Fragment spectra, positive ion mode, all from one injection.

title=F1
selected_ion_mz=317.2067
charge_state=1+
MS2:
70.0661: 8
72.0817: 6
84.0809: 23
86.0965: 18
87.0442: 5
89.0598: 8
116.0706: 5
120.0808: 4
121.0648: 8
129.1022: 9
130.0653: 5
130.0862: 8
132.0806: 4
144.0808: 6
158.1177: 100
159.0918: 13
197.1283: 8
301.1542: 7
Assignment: Peaks explained: 158.1177 C8H16NO2+, 84.0809 C5H10N+. C15H29N2O5+; most likely C15H28N2O5 as [M+H]+. No structure assigned. Class: Carboxylic acids and derivatives. Retention 3.0 min.

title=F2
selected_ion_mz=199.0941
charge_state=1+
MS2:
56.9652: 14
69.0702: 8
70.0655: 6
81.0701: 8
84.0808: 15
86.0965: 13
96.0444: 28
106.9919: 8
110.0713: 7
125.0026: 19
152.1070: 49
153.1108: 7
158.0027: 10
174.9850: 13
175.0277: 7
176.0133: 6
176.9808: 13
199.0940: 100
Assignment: Low-mass fragments fit 110.0713 C5H8N3+, 70.0655 C4H8N+, 69.0702 C5H9+. Retention 3.0 min.

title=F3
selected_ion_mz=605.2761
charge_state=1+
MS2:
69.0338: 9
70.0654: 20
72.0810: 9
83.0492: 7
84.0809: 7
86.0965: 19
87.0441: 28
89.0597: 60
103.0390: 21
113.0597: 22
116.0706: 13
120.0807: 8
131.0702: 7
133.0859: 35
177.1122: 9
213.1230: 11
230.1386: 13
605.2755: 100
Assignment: Candidate ion formulas, none certain: C23H45N2O16+ (score 0.81, explains 97%). If C23H45N2O16+: fragments: 133.0859 C6H13O3+, 89.0597 C4H9O2+, 87.0441 C4H7O2+. Retention 3.0 min.

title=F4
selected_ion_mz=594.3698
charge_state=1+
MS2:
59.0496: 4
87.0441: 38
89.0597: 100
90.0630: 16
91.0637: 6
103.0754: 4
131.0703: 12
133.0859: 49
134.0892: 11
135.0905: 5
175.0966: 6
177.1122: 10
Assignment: C25H56NO14+; most likely C25H52O14 as [M+NH4]+. No structure assigned. Retention 3.0 min.

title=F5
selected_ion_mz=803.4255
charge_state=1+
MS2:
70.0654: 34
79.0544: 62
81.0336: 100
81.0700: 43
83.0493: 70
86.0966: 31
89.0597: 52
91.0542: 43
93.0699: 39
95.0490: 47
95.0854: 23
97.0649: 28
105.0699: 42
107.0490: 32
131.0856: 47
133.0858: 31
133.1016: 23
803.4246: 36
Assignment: Low-mass fragments fit 131.0856 C10H11+, 95.0490 C6H7O+, 91.0542 C7H7+, 89.0597 C4H9O2+, 83.0493 C5H7O+, 81.0700 C6H9+, 81.0336 C5H5O+, 79.0544 C6H7+. Retention 3.0 min.

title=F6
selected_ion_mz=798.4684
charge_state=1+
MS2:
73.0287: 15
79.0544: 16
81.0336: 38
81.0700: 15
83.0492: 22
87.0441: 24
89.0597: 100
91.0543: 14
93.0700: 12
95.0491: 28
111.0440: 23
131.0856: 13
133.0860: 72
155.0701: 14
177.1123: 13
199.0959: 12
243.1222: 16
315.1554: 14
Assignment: Low-mass fragments fit 133.0860 C6H13O3+, 111.0440 C6H7O2+, 95.0491 C6H7O+, 89.0597 C4H9O2+, 87.0441 C4H7O2+, 83.0492 C5H7O+, 81.0336 C5H5O+, 79.0544 C6H7+. Retention 3.0 min.

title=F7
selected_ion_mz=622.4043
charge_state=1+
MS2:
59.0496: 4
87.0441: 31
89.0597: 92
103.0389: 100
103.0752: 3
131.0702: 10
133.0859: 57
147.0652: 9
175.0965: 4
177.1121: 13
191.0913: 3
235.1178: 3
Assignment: C27H60NO14+; most likely C27H56O14 as [M+NH4]+. No structure assigned. Class: Organooxygen compounds. Retention 3.0 min.
Candidates for C27H56O14 [M+NH4]+, with the chance of each: COCCOCCOCCOCCOCCOCCOCCOCCOCCOCCOCCOCCOCCO 30%; CC(O)COCCOCCOCCOCCOCCOCCOCCOCCOCCOCCOCCOCCO (in silico) 4%; other 66%

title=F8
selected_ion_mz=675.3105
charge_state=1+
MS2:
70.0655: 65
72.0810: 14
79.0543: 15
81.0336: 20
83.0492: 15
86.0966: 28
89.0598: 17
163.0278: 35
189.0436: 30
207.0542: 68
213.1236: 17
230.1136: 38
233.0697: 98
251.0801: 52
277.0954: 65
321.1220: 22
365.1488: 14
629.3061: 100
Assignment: Neutral losses: CH2O2 to 629.3061. Low-mass fragments fit 89.0598 C4H9O2+, 86.0966 C5H12N+, 83.0492 C5H7O+, 81.0336 C5H5O+, 79.0543 C6H7+, 72.0810 C4H10N+, 70.0655 C4H8N+. Retention 3.1 min.

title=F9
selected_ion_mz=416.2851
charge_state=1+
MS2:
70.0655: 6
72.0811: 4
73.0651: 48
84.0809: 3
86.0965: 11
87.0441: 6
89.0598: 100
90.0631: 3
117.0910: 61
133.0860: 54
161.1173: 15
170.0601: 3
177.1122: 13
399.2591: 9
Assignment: Likely 3,6,9,12,15,18,21,24-octaoxahexacosan-1-ol, CCOCCOCCOCCOCCOCCOCCOCCOCCO (C18H38O9, [M+NH4]+). Class: Organooxygen compounds. Retention 3.1 min.
Candidates for C18H38O9 [M+NH4]+, with the chance of each: 3,6,9,12,15,18,21,24-octaoxahexacosan-1-ol, CCOCCOCCOCCOCCOCCOCCOCCOCCO 74%; other 26%

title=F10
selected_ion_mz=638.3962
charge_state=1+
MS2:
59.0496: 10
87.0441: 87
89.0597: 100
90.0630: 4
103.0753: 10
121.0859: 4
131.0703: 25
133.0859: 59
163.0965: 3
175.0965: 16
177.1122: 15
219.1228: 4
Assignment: C27H60NO15+; most likely C27H56O15 as [M+NH4]+. No structure assigned. Retention 3.1 min.

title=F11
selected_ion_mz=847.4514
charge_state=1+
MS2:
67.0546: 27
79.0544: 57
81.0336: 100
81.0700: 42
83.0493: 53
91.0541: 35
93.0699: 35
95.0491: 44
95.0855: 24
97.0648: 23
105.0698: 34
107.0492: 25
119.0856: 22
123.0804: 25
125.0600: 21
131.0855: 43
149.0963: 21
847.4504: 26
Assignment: Low-mass fragments fit 131.0855 C10H11+, 95.0491 C6H7O+, 93.0699 C7H9+, 91.0541 C7H7+, 83.0493 C5H7O+, 81.0700 C6H9+, 81.0336 C5H5O+, 79.0544 C6H7+. Retention 3.1 min.

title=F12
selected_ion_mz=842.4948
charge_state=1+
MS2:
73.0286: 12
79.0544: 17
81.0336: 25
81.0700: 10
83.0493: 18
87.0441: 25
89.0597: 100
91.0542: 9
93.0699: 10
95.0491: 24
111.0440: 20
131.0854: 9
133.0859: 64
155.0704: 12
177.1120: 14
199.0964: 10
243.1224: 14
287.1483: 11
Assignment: C36H76NO20+; most likely C18H36O10 as [2M+NH4]+. No structure assigned. Another ion of the same compound would help confirm this. Retention 3.1 min.

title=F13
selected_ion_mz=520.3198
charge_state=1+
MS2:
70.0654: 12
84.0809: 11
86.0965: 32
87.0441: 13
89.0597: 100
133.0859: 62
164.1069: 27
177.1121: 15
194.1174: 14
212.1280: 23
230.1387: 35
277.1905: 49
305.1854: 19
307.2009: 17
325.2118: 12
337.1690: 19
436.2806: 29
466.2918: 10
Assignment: Low-mass fragments fit 164.1069 C10H14NO+, 133.0859 C6H13O3+, 89.0597 C4H9O2+, 87.0441 C4H7O2+, 86.0965 C5H12N+, 84.0809 C5H10N+, 70.0654 C4H8N+. Retention 3.1 min.

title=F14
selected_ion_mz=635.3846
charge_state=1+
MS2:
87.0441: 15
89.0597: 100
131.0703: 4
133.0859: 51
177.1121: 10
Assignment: Fragments: 133.0859 C6H13O3+, 89.0597 C4H9O2+. Likely HO-PEG14-OH, OCCOCCOCCOCCOCCOCCOCCOCCOCCOCCOCCOCCOCCOCCO (C28H58O15, [M+H]+). Class: Organooxygen compounds. Retention 3.1 min.
Candidates for C28H58O15 [M+H]+, with the chance of each: HO-PEG14-OH, OCCOCCOCCOCCOCCOCCOCCOCCOCCOCCOCCOCCOCCOCCO 83%; other 17%

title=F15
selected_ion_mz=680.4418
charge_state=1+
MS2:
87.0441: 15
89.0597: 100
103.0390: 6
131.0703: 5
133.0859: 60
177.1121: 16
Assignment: C30H66NO15+; most likely C30H62O15 as [M+NH4]+. No structure assigned. Class: Organooxygen compounds. Retention 3.1 min.
Candidates for C30H62O15 [M+NH4]+, with the chance of each: CCOCCOCCOCCOCCOCCOCCOCCOCCOCCOCCOCCOCCOCCOCCO 43%; OCCOCCOCCOCCOCCOCCOCCCCOCCOCCOCCOCCOCCOCCOCCO 17%; other 40%

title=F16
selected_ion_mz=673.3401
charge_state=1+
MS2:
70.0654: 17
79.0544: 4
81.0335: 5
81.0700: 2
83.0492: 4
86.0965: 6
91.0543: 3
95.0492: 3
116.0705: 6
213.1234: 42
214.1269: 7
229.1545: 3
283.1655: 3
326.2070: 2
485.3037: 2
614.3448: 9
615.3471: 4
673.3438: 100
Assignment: Low-mass fragments fit 116.0705 C5H10NO2+, 95.0492 C6H7O+, 91.0543 C7H7+, 86.0965 C5H12N+, 83.0492 C5H7O+, 81.0335 C5H5O+, 79.0544 C6H7+, 70.0654 C4H8N+. Retention 3.1 min.

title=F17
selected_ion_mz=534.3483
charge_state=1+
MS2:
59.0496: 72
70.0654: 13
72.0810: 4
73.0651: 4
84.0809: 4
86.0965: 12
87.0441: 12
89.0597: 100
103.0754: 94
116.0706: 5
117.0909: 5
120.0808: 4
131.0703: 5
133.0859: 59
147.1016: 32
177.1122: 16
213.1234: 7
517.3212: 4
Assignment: Main product ions: 103.0754 C5H11O2+, 89.0597 C4H9O2+. Likely COCCOCCOCCOCCOCCOCCOCCOCCOCCOCCOCCO (C23H48O12, [M+NH4]+). Class: Organooxygen compounds. Retention 3.2 min.
Candidates for C23H48O12 [M+NH4]+, with the chance of each: COCCOCCOCCOCCOCCOCCOCCOCCOCCOCCOCCO 72%; other 28%

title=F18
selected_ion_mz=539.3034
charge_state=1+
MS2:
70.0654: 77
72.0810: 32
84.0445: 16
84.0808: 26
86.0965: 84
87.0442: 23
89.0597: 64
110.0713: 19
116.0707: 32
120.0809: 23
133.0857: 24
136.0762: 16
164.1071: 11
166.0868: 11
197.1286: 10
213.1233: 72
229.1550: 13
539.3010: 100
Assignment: Low-mass fragments fit 120.0809 C8H10N+, 116.0707 C5H10NO2+, 89.0597 C4H9O2+, 87.0442 C4H7O2+, 86.0965 C5H12N+, 84.0808 C5H10N+, 72.0810 C4H10N+, 70.0654 C4H8N+. Candidate ion formulas, none certain: C21H43N6O10+ (score 0.17, explains 100%). Retention 3.2 min.

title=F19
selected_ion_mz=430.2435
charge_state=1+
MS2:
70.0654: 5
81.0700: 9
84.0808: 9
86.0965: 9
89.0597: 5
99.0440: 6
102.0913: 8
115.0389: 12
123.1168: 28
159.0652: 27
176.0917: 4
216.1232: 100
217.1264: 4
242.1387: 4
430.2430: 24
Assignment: Likely COC(=O)CCC(=O)OCCN1C(C)(C)CC(OC(=O)CCC(=O)OC)CC1(C)C (C21H35NO8, [M+H]+). Class: Carboxylic acids and derivatives. Retention 3.2 min.
Candidates for C21H35NO8 [M+H]+, with the chance of each: COC(=O)CCC(=O)OCCN1C(C)(C)CC(OC(=O)CCC(=O)OC)CC1(C)C 77%; other 23%

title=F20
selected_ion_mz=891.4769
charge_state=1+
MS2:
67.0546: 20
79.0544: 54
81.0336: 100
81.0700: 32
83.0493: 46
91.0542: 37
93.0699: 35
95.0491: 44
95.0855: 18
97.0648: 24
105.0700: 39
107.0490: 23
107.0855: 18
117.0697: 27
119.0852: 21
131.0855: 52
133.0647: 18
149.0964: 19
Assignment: Low-mass fragments fit 131.0855 C10H11+, 105.0700 C8H9+, 95.0491 C6H7O+, 93.0699 C7H9+, 91.0542 C7H7+, 83.0493 C5H7O+, 81.0336 C5H5O+, 79.0544 C6H7+. Retention 3.2 min.

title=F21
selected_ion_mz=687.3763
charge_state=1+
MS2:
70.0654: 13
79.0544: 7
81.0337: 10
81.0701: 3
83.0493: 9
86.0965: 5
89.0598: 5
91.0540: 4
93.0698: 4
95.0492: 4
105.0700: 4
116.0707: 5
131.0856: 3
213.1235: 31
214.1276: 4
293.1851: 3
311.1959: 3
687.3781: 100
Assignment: Low-mass fragments fit 116.0707 C5H10NO2+, 95.0492 C6H7O+, 89.0598 C4H9O2+, 86.0965 C5H12N+, 83.0493 C5H7O+, 81.0337 C5H5O+, 79.0544 C6H7+, 70.0654 C4H8N+. Retention 3.2 min.

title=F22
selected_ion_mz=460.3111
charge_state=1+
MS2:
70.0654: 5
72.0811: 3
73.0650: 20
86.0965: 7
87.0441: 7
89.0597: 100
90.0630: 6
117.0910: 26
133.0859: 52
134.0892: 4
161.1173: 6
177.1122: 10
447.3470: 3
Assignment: Likely PEG-10EO, CCOCCOCCOCCOCCOCCOCCOCCOCCOCCO (C20H42O10, [M+NH4]+). Class: Organooxygen compounds. Retention 3.2 min.
Candidates for C20H42O10 [M+NH4]+, with the chance of each: PEG-10EO, CCOCCOCCOCCOCCOCCOCCOCCOCCOCCO 73%; other 27%

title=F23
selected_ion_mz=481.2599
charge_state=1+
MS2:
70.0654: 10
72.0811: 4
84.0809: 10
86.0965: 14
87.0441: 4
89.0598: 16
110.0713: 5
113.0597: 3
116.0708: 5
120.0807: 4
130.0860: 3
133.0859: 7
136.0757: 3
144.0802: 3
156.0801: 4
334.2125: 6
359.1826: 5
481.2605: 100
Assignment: Low-mass fragments fit 133.0859 C6H13O3+, 116.0708 C5H10NO2+, 110.0713 C5H8N3+, 89.0598 C4H9O2+, 87.0441 C4H7O2+, 86.0965 C5H12N+, 84.0809 C5H10N+, 70.0654 C4H8N+. Retention 3.2 min.

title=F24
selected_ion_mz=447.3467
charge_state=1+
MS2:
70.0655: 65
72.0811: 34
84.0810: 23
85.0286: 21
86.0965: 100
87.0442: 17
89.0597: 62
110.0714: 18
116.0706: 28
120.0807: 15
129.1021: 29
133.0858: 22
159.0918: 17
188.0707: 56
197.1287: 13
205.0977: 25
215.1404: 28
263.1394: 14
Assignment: Low-mass fragments fit 133.0858 C6H13O3+, 129.1021 C6H13N2O+, 116.0706 C5H10NO2+, 89.0597 C4H9O2+, 86.0965 C5H12N+, 84.0810 C5H10N+, 72.0811 C4H10N+, 70.0655 C4H8N+. Retention 3.2 min.

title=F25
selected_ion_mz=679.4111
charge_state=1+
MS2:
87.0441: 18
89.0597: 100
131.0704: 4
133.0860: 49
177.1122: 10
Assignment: Fragment formulas: 177.1122 C8H17O4+, 133.0860 C6H13O3+, 131.0704 C6H11O3+, 89.0597 C4H9O2+, 87.0441 C4H7O2+. Likely HO-PEG15-OH, OCCOCCOCCOCCOCCOCCOCCOCCOCCOCCOCCOCCOCCOCCOCCO (C30H62O16, [M+H]+). Class: Organooxygen compounds. Retention 3.2 min.
Candidates for C30H62O16 [M+H]+, with the chance of each: HO-PEG15-OH, OCCOCCOCCOCCOCCOCCOCCOCCOCCOCCOCCOCCOCCOCCOCCO 86%; other 14%

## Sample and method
Sample origin: Homo sapiens
MS platform: Q Exactive
Study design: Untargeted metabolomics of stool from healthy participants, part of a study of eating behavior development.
Extract: ethanol-water (9:1)
Material: stool
Method: C18 RP-UHPLC, Q Exactive, positive mode
Clinical group: healthy
Project: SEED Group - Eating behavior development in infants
